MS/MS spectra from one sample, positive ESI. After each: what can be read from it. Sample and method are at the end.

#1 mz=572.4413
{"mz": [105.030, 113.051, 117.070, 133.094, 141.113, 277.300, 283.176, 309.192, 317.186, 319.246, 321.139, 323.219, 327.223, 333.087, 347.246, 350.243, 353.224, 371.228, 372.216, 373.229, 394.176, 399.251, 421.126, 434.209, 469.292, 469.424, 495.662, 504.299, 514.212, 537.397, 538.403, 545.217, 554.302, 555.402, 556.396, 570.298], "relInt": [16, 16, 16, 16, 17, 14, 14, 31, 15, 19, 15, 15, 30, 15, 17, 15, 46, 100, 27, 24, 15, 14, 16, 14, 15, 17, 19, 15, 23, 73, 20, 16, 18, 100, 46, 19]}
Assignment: Losses from the precursor: H2O + NH3 to 537.397. tR 21.6 min.

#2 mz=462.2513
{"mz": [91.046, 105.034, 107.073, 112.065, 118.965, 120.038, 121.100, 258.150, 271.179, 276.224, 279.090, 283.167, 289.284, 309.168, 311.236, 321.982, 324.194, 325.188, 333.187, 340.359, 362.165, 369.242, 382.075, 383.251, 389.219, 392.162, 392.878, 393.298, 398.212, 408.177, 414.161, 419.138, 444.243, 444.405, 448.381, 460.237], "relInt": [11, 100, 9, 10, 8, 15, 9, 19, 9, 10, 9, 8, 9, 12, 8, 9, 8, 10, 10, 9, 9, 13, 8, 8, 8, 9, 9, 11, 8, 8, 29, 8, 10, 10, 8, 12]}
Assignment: Unknown. tR 21.8 min.

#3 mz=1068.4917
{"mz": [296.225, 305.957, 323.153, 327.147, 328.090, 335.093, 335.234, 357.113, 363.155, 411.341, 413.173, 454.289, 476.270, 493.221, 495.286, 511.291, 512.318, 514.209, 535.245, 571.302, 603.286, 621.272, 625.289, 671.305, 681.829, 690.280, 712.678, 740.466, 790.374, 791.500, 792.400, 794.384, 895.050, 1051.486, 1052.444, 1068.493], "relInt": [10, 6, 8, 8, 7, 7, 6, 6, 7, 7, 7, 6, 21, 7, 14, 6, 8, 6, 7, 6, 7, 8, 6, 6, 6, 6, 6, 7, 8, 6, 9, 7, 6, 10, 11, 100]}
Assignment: Ion formula probably C48H78NO25+. Another ion of the same compound would help confirm this. (p = 0.65). tR 21.8 min.

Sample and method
Organism: Streptomyces
Acquired on: micrOTOF-Q II
Sample metadata: extract: ethyl acetate; method: C18 reverse phase, ESI positive, micrOTOF-Q II; material: bacterial culture extract; medium: A1 liquid medium; insecticidal activity class: A
Data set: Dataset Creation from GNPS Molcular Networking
